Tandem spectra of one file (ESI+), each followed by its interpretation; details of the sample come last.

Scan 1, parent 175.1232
strong (>30%): 145.076 [C9H9N2+ (C2H6 lost)] 159.091 [C10H11N2+ (CH4 lost)] 160.098
medium (5-30%): 130.065 [C9H8N+ (C2H7N lost)] 146.085 [C9H10N2+•] 146.091 147.091 158.096 [C11H12N+ (NH3 lost)] 161.105 175.121
Ion C11H15N2+, likely [M+H]+ of C11H14N2; structure open. Confidence 0.80. Observed at 12.9 min.

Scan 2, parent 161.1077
strong (>30%): 145.076 [C9H9N2+ (CH4 lost)] 146.083 [C9H10N2+•] 161.106 [precursor]
medium (5-30%): 117.059 120.081 [C8H10N+ (C2H3N lost)] 131.062 134.095 144.080 [C10H10N+ (NH3 lost)] 147.085 159.089
Best ion formula, uncertain: C10H13N2+. Confidence 0.81. Observed at 12.8 min.

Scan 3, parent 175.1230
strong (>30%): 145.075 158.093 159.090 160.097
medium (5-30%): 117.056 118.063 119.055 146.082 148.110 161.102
Best ion formula, uncertain: C11H15N2+. Observed at 11.3 min.

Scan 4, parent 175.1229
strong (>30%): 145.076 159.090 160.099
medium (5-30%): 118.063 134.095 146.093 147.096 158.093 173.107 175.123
Best ion formula, uncertain: C11H15N2+. A better scan would help confirm this. Observed at 12.3 min.

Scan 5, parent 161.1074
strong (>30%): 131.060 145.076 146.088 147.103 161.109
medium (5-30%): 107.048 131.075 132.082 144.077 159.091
Best ion formula, uncertain: C10H13N2+. Observed at 10.3 min.

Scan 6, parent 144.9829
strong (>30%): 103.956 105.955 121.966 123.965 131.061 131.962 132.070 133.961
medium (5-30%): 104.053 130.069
Reads as inorganic or metal-containing ion. Confidence 0.80. Observed at 12.7 min.

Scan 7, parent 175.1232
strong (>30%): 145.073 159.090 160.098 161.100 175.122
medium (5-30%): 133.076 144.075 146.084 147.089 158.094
Ion C11H15N2+, likely [M+H]+ of C11H14N2; structure open. Much of the strong signal is not assigned to this ion. Observed at 10.7 min.

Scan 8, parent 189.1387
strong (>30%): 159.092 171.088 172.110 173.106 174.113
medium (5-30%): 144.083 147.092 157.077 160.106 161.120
Best ion formula, uncertain: C12H17N2+. Observed at 10.5 min.

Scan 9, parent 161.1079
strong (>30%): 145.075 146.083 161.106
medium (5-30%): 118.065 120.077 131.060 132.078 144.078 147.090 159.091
Ion C10H13N2+, likely [M+H]+ of C10H12N2; structure open. Observed at 12.0 min.

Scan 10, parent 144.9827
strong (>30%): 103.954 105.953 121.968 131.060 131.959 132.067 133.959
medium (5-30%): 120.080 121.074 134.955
Reads as inorganic or metal-containing ion. Confidence 0.65. Observed at 11.6 min.

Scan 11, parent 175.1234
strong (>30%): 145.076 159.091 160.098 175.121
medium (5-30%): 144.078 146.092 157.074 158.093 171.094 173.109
Ion C11H15N2+, likely [M+H]+ of C11H14N2; structure open. Observed at 11.7 min.

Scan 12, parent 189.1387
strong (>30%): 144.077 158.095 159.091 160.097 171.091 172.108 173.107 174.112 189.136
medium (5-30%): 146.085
Best ion formula, uncertain: C12H17N2+. Much of the strong signal is not assigned to this ion. Observed at 12.6 min.

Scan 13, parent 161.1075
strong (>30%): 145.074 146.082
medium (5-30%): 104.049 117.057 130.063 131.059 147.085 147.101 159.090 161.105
Best ion formula, uncertain: C10H13N2+. Much of the strong signal is not assigned to this ion. Observed at 11.4 min.

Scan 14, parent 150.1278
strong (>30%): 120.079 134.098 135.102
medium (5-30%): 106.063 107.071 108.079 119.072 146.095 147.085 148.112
Ion formula C10H16N+; adduct and structure open. Much of the strong signal is not assigned to this ion. Observed at 13.0 min.

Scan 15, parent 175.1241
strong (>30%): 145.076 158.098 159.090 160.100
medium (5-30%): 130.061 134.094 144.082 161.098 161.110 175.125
Ion C11H15N2+, likely [M+H]+ of C11H14N2; structure open. Much of the strong signal is not assigned to this ion. Observed at 9.5 min.

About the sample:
Source given for the study: Bacteria
Mass spectrometer: maXis
Sample: medium: ISP2; method: maXis LC-MS/MS; material: bacterial culture; health: cystic fibrosis
Dataset: CF sputum bacterial isolates
Keywords: Cystic Fibrosis isolates
MassIVE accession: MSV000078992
